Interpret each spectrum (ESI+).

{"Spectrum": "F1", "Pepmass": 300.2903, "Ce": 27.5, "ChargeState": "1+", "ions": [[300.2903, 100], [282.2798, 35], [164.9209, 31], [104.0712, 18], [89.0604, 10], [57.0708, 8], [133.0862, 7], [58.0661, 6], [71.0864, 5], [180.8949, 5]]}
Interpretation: C18H38NO2+; most likely C18H37NO2 as [M+H]+. No structure assigned. Confidence 0.71. RT = 2.5 min.
Peak formulas, by exact mass: 300.2903 = C18H38NO2+ precursor; 282.2798 = C18H36NO+ (loss of H2O); 104.0712 = C4H10NO2+; 71.0864 = C5H11+; 58.0661 = C3H8N+; 57.0708 = C4H9+

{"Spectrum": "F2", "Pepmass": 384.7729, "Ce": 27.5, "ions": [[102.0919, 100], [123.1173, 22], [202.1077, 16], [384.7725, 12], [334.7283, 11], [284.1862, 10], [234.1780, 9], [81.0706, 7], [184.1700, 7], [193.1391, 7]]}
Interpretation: By mass alone: 123.1173 C9H15+, 102.0919 C5H12NO+. RT = 2.5 min

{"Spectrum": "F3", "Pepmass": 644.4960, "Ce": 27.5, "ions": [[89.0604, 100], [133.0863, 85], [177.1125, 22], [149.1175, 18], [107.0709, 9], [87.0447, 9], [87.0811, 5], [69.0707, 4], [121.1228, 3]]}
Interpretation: Tentatively CCCCCCCCCCCCOCCOCCOCCOCCOCCOCCOCCOCCOCCOCCO or a related isomer (C32H66O11, [M+NH4]+). Confidence 0.53. RT = 2.5 min.
Structure candidates for C32H66O11 [M+NH4]+, most likely first: CCCCCCCCCCCCOCCOCCOCCOCCOCCOCCOCCOCCOCCOCCO: 53%; not listed: 47%
Peak formulas, by exact mass: 177.1125 = C8H17O4+; 149.1175 = C7H17O3+; 133.0863 = C6H13O3+; 107.0709 = C4H11O3+; 89.0604 = C4H9O2+; 87.0811 = C5H11O+; 87.0447 = C4H7O2+; 69.0707 = C5H9+

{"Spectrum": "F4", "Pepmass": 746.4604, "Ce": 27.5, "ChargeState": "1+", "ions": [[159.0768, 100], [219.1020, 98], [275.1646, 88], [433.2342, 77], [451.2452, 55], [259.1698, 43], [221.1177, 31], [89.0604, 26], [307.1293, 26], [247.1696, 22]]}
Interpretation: Tentative composition C40H64N3O10+. Confidence 0.50. RT = 2.5 min.
Peak formulas, by exact mass: 451.2452 = C23H35N2O7+; 433.2342 = C23H33N2O6+; 307.1293 = C15H19N2O5+; 275.1646 = C17H23O3+; 259.1698 = C17H23O2+; 247.1696 = C16H23O2+; 221.1177 = C13H17O3+; 219.1020 = C13H15O3+; 159.0768 = C6H11N2O3+

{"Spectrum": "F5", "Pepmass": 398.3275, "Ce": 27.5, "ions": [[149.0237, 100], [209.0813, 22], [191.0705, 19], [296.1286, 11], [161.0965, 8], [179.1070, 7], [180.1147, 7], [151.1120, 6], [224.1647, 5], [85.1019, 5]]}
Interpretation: Tentative composition C23H44NO4+. A better scan would help confirm this. RT = 2.5 min

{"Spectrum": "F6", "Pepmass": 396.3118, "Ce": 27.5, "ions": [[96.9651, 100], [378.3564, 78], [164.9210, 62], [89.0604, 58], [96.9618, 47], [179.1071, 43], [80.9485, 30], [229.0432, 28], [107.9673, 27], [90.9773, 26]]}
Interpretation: Composition C23H42NO4+; not identified further. This ion alone may not settle the call. Much of the strong signal is not assigned to this ion. RT = 2.5 min

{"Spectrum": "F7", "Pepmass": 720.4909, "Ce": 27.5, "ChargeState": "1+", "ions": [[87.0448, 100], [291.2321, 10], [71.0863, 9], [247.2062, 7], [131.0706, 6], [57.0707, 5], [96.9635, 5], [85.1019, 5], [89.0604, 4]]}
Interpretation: [M+NH4]+ of C37H66O12, probably CCCCCCCCCc1ccc(OCCOCCOCCOCCOCCOCCOCCOCCOCCOCCOC(C)=O)cc1. Confidence 0.74. RT = 2.5 min.
Structure candidates for C37H66O12 [M+NH4]+, most likely first: CCCCCCCCCc1ccc(OCCOCCOCCOCCOCCOCCOCCOCCOCCOCCOC(C)=O)cc1: 74%; not listed: 26%
Peak formulas, by exact mass: 291.2321 = C19H31O2+ (*CCOCCOc1ccc(CCCCCCCCC)cc1); 247.2062 = C17H27O+ (*CCOc1ccc(CCCCCCCCC)cc1); 131.0706 = C6H11O3+ (*CCOCCOC(C)=O); 89.0604 = C4H9O2+ (*CCOC(C)=O); 87.0448 = C4H7O2+ (*CCOC(C)=O); 85.1019 = C6H13+ (*CCCCCC); 71.0863 = C5H11+ (*CCCCC); 57.0707 = C4H9+ (*CCCC)

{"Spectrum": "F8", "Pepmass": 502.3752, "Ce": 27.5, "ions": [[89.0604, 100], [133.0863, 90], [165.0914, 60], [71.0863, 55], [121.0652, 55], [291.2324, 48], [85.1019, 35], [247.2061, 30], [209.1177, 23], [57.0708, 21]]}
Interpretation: Tentatively CCCCCCCCCc1ccc(OCCOCCOCCOCCOCCOCCO)cc1 or a related isomer (C27H48O7, [M+NH4]+). Likely class: Benzene and substituted derivatives. Confidence 0.51. RT = 2.5 min.
Structure candidates for C27H48O7 [M+NH4]+, most likely first: CCCCCCC(C)(C)c1ccc(OCCOCCOCCOCCOCCOCCO)cc1: 21%; CCCCCCCCCc1ccc(OCCOCCOCCOCCOCCOCCO)cc1: 14%; not listed: 65%
Peak formulas, by exact mass: 247.2061 = C17H27O+; 209.1177 = C12H17O3+; 165.0914 = C10H13O2+; 121.0652 = C8H9O+; 85.1019 = C6H13+; 71.0863 = C5H11+; 57.0708 = C4H9+

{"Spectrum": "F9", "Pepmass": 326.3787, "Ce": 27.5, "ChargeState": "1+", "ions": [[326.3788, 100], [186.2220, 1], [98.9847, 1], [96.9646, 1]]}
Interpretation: [M]+ of C22H48N; probably Didecyl-dimethylammonium, CCCCCCCCCC[N+](C)(C)CCCCCCCCCC or a near isomer. RT = 2.5 min

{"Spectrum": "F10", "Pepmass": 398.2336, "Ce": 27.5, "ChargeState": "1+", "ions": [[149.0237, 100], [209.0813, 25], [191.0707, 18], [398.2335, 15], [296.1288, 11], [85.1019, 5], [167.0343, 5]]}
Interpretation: Tentatively Diethylamino hydroxybenzoyl hexyl benzoate, CCCCCCOC(=O)c1ccccc1C(=O)c1ccc(N(CC)CC)cc1O (C24H31NO4, [M+H]+). Likely class: Benzene and substituted derivatives. Confidence 0.62. RT = 2.5 min.
Structure candidates for C24H31NO4 [M+H]+, most likely first: Diethylamino hydroxybenzoyl hexyl benzoate, CCCCCCOC(=O)c1ccccc1C(=O)c1ccc(N(CC)CC)cc1O: 62%; hexyl 2-[3-(diethylamino)-2-hydroxybenzoyl]benzoate, CCCCCCOC(=O)c1ccccc1C(=O)c1cccc(N(CC)CC)c1O: 4%; not listed: 34%
Peak formulas, by exact mass: 398.2335 = C24H32NO4+ precursor; 296.1288 = C18H18NO3+; 209.0813 = C11H13O4+; 191.0707 = C11H11O3+; 167.0343 = C8H7O4+; 149.0237 = C8H5O3+; 85.1019 = C6H13+

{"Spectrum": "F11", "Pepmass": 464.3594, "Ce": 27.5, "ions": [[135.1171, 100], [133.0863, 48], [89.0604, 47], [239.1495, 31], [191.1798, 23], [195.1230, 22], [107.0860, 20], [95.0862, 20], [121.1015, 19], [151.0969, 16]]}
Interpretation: Tentative composition C24H50NO7+. This spectrum alone may not be enough to confirm it. Confidence 0.81. RT = 2.5 min.
Structure candidates for C24H46O7 [M+NH4]+, most likely first: Tetraethylene glycol di(2-ethylhexanoate), CCCCC(CC)C(=O)OCCOCCOCCOCCOC(=O)C(CC)CCCC: 48%; 2-[2-[2-(2-octanoyloxyethoxy)ethoxy]ethoxy]ethyl octanoate, CCCCCCCC(=O)OCCOCCOCCOCCOC(=O)CCCCCCC: 3%; not listed: 49%
Peak formulas, by exact mass: 239.1495 = C10H23O6+; 195.1230 = C8H19O5+; 191.1798 = C14H23+; 151.0969 = C6H15O4+; 135.1171 = C10H15+; 121.1015 = C9H13+; 107.0860 = C8H11+; 95.0862 = C7H11+

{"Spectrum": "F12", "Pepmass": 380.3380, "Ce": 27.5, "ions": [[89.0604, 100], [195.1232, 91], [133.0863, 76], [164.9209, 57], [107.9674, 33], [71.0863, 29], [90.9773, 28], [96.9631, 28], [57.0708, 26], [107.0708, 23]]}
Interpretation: Tentatively 3,6,9,12-Tetraoxatetracosan-1-ol, CCCCCCCCCCCCOCCOCCOCCOCCO or a related isomer (C20H42O5, [M+NH4]+). Likely class: Organooxygen compounds. Confidence 0.58. RT = 2.6 min.
Structure candidates for C20H42O5 [M+NH4]+, most likely first: 3,6,9,12-Tetraoxatetracosan-1-ol, CCCCCCCCCCCCOCCOCCOCCOCCO: 58%; 2-[2-[2-(2-dodecan-2-yloxyethoxy)ethoxy]ethoxy]ethanol, CCCCCCCCCCC(C)OCCOCCOCCOCCO: 15%; not listed: 27%
Peak formulas, by exact mass: 195.1232 = C8H19O5+; 107.0708 = C4H11O3+; 71.0863 = C5H11+; 57.0708 = C4H9+

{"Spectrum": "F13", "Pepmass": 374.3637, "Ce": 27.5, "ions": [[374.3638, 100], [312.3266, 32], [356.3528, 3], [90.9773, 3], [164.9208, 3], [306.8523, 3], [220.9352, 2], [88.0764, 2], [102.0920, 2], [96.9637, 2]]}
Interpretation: Tentatively 2-[hexadecyl-[2-(2-hydroxyethoxy)ethyl]amino]ethanol, CCCCCCCCCCCCCCCCN(CCO)CCOCCO or a related isomer (C22H47NO3, [M+H]+). Confidence 0.51. RT = 2.6 min.
Structure candidates for C22H47NO3 [M+H]+, most likely first: 2-[hexadecyl-[2-(2-hydroxyethoxy)ethyl]amino]ethanol, CCCCCCCCCCCCCCCCN(CCO)CCOCCO: 51%; not listed: 49%
Peak formulas, by exact mass: 374.3638 = C22H48NO3+ precursor; 356.3528 = C22H46NO2+ (loss of H2O); 312.3266 = C20H42NO+ (loss of C2H6O2); 102.0920 = C5H12NO+; 88.0764 = C4H10NO+

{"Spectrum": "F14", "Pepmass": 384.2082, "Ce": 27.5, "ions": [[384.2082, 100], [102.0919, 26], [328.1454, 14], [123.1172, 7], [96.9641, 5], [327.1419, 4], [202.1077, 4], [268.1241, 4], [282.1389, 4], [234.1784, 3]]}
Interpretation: Composition C18H32NaO7+; not identified further. The selected precursor is its M+1 isotope peak. RT = 2.6 min

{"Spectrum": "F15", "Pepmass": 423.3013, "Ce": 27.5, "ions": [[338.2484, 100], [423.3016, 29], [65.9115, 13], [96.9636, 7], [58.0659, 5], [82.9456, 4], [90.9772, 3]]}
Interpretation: Candidate ion formulas, none certain: C27H39N2O2+ (score 0.26, explains 32%). RT = 2.6 min

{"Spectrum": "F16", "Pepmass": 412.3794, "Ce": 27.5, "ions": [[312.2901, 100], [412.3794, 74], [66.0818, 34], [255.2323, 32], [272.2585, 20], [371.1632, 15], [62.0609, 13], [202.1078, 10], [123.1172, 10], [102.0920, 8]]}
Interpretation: Tentative composition C25H50NO3+. This spectrum alone may not be enough to confirm it. Confidence 0.82. RT = 2.6 min.
Structure candidates for C25H49NO3 [M+H]+, most likely first: CCCCCCCCCCCCCC(=O)OCCN1C(C)(C)CC(O)CC1(C)C (in silico): 14%; not listed: 86%
Peak formulas, by exact mass: 412.3794 = C25H50NO3+ precursor; 312.2901 = C19H38NO2+; 272.2585 = C16H34NO2+; 255.2323 = C16H31O2+; 123.1172 = C9H15+; 102.0920 = C5H12NO+; 62.0609 = C2H8NO+

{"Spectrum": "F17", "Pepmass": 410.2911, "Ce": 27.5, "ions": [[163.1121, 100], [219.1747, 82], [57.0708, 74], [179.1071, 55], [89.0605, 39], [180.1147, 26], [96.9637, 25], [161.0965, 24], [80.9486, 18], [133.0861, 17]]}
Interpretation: Tentative composition C23H40NO5+. Confidence 0.82. RT = 2.6 min.
Peak formulas, by exact mass: 219.1747 = C15H23O+; 180.1147 = C11H16O2+•; 179.1071 = C11H15O2+; 163.1121 = C11H15O+; 161.0965 = C11H13O+; 57.0708 = C4H9+

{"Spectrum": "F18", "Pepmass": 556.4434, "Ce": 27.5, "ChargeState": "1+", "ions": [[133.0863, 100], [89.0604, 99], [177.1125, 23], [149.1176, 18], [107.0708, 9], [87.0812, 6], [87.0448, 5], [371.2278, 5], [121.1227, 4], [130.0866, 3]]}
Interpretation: Tentatively Octaethylene glycol monododecyl ether, CCCCCCCCCCCCOCCOCCOCCOCCOCCOCCOCCOCCO or a related isomer (C28H58O9, [M+NH4]+). Confidence 0.70. RT = 2.6 min.
Structure candidates for C28H58O9 [M+NH4]+, most likely first: Octaethylene glycol monododecyl ether, CCCCCCCCCCCCOCCOCCOCCOCCOCCOCCOCCOCCO: 70%; not listed: 30%
Peak formulas, by exact mass: 371.2278 = C16H35O9+; 177.1125 = C8H17O4+; 149.1176 = C7H17O3+; 133.0863 = C6H13O3+; 107.0708 = C4H11O3+; 89.0604 = C4H9O2+; 87.0812 = C5H11O+; 87.0448 = C4H7O2+

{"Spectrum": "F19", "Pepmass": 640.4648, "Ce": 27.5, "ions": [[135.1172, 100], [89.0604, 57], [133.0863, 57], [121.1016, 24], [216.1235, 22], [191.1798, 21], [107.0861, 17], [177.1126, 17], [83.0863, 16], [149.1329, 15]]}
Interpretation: Tentative composition C32H66NO11+. This spectrum alone may not be enough to confirm it. Confidence 0.79. RT = 2.6 min.
Peak formulas, by exact mass: 216.1235 = C10H18NO4+; 191.1798 = C14H23+; 177.1126 = C8H17O4+; 149.1329 = C11H17+; 135.1172 = C10H15+; 133.0863 = C6H13O3+; 121.1016 = C9H13+; 107.0861 = C8H11+; 89.0604 = C4H9O2+; 83.0863 = C6H11+

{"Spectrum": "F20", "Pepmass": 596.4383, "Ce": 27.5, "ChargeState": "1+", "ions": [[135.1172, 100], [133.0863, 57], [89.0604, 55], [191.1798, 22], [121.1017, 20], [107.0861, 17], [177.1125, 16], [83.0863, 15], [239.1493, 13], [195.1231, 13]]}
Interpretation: Tentative composition C30H62NO10+. Confidence 0.52. RT = 2.7 min.
Peak formulas, by exact mass: 239.1493 = C10H23O6+; 195.1231 = C8H19O5+; 191.1798 = C14H23+; 177.1125 = C8H17O4+; 135.1172 = C10H15+; 133.0863 = C6H13O3+; 121.1017 = C9H13+; 107.0861 = C8H11+; 89.0604 = C4H9O2+; 83.0863 = C6H11+

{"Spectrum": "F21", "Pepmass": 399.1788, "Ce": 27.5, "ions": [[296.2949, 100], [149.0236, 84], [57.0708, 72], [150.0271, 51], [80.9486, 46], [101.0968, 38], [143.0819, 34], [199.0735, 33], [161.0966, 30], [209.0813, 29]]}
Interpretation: Composition C18H32KO7+; not identified further. Likely class: Carboxylic acids and derivatives. This ion alone may not settle the call. Confidence 0.97. RT = 2.7 min.
Peak formulas, by exact mass: 209.0813 = C11H13O4+; 199.0735 = C8H16KO3+; 161.0966 = C11H13O+; 149.0236 = C8H5O3+; 101.0968 = C6H13O+; 57.0708 = C4H9+

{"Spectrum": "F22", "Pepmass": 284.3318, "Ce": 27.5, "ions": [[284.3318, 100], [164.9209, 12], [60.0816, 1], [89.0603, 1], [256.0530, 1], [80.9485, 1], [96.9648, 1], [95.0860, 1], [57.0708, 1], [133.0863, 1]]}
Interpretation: Tentative composition C19H42N+. This spectrum alone may not be enough to confirm it. RT = 2.7 min

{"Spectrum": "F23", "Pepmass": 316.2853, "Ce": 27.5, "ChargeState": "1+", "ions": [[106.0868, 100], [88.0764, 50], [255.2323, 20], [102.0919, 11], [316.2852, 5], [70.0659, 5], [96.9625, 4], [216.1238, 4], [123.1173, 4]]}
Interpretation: [M+H]+ of C18H37NO3; probably N,N-bis(2-hydroxyethyl)tetradecanamide, CCCCCCCCCCCCCC(=O)N(CCO)CCO or a near isomer. Likely class: Fatty Acyls. Confidence 0.72. RT = 2.7 min.
Structure candidates for C18H37NO3 [M+H]+, most likely first: N,N-bis(2-hydroxyethyl)tetradecanamide, CCCCCCCCCCCCCC(=O)N(CCO)CCO: 72%; not listed: 28%
Peak formulas, by exact mass: 316.2852 = C18H38NO3+ precursor; 255.2323 = C16H31O2+ (loss of C2H7NO); 123.1173 = C9H15+; 106.0868 = C4H12NO2+; 102.0919 = C5H12NO+; 88.0764 = C4H10NO+; 70.0659 = C4H8N+

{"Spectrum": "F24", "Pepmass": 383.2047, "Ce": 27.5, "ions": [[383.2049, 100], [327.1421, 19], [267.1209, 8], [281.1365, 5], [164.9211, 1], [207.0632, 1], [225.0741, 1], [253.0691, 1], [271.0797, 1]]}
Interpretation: [M+Na]+ of C18H32O7, probably Tributyl citrate, CCCCOC(=O)CC(O)(CC(=O)OCCCC)C(=O)OCCCC. Confidence 0.88. RT = 2.7 min.
Structure candidates for C18H32O7 [M+Na]+, most likely first: Tributyl citrate, CCCCOC(=O)CC(O)(CC(=O)OCCCC)C(=O)OCCCC: 88%; tris(2-methylpropyl) 2-hydroxypropane-1,2,3-tricarboxylate, CC(C)COC(=O)CC(O)(CC(=O)OCC(C)C)C(=O)OCC(C)C: 6%; not listed: 6%
Peak formulas, by exact mass: 383.2049 = C18H32NaO7+ precursor; 327.1421 = C14H24NaO7+ (loss of C4H8); 281.1365 = C13H22NaO5+; 267.1209 = C12H20NaO5+; 225.0741 = C9H14NaO5+; 207.0632 = C9H12NaO4+

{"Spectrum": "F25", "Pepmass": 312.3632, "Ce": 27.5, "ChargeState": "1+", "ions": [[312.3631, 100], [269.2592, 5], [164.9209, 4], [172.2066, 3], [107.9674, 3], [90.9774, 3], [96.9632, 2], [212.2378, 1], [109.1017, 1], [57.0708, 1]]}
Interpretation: By mass alone: 172.2066 C11H26N+, 109.1017 C8H13+. RT = 2.7 min

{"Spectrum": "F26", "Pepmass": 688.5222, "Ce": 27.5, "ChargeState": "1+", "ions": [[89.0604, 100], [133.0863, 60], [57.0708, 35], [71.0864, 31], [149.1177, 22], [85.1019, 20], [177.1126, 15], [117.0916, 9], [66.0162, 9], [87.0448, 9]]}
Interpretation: Tentatively CCCCCCCCCCCCOCCOCCOCCOCCOCCOCCOCCOCCOCCOCCOCCO or a related isomer (C34H70O12, [M+NH4]+). Likely class: Organooxygen compounds. Confidence 0.56. RT = 2.7 min.
Structure candidates for C34H70O12 [M+NH4]+, most likely first: CCCCCCCCCCCCOCCOCCOCCOCCOCCOCCOCCOCCOCCOCCOCCO: 56%; not listed: 44%
Peak formulas, by exact mass: 177.1126 = C8H17O4+; 149.1177 = C7H17O3+; 133.0863 = C6H13O3+; 117.0916 = C6H13O2+; 89.0604 = C4H9O2+; 87.0448 = C4H7O2+; 85.1019 = C6H13+; 71.0864 = C5H11+; 57.0708 = C4H9+

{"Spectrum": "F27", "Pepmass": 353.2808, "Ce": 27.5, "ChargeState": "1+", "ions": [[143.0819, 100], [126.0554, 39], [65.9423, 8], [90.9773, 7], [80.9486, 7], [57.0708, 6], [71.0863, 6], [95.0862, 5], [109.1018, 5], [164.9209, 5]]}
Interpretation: C20H37N2O3+; most likely C20H36N2O3 as [M+H]+. No structure assigned. Confidence 0.83. RT = 2.7 min.
Structure candidates for C20H36N2O3 [M+H]+, most likely first: N-[2-(2,5-dioxopyrrolidin-1-yl)ethyl]tetradecanamide, CCCCCCCCCCCCCC(=O)NCCN1C(=O)CCC1=O: 24%; not listed: 76%
Peak formulas, by exact mass: 143.0819 = C6H11N2O2+; 126.0554 = C6H8NO2+; 109.1018 = C8H13+; 95.0862 = C7H11+; 71.0863 = C5H11+; 57.0708 = C4H9+

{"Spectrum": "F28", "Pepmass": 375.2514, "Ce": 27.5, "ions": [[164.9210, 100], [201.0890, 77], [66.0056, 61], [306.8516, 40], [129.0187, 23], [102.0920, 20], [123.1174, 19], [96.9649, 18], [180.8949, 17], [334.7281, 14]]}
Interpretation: Composition C21H36NaO4+; not identified further. This ion alone may not settle the call. The spectrum may be mixed. RT = 2.7 min

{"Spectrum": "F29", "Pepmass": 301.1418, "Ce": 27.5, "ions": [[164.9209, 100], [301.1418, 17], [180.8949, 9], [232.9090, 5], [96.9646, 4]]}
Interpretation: Composition C16H22NaO4+; not identified further. This ion alone may not settle the call. Much of the strong signal is not assigned to this ion. RT = 2.7 min

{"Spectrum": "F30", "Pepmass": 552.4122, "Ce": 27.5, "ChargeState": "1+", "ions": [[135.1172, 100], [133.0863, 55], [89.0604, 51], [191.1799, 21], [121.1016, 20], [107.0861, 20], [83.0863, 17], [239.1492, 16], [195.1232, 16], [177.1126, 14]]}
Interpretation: Tentative composition C28H58NO9+. Confidence 0.64. RT = 2.8 min.
Peak formulas, by exact mass: 239.1492 = C10H23O6+; 195.1232 = C8H19O5+; 191.1799 = C14H23+; 177.1126 = C8H17O4+; 135.1172 = C10H15+; 133.0863 = C6H13O3+; 121.1016 = C9H13+; 107.0861 = C8H11+; 89.0604 = C4H9O2+; 83.0863 = C6H11+

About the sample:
Organism or sample type: Homo sapiens
Instrument: Thermo Q Exactive Orbitrap
Preparation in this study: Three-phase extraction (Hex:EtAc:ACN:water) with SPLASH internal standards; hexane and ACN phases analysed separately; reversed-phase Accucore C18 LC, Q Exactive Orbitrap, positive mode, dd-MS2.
Clinical group: healthy
Material: adipose tissue
Extract: acetonitrile phase (polar lipids)
This injection: sample source: Gluteal WAT; chromatography: Reversed phase; Thermo Accucore C18 (150 x 2.1mm,2.6um)
Title: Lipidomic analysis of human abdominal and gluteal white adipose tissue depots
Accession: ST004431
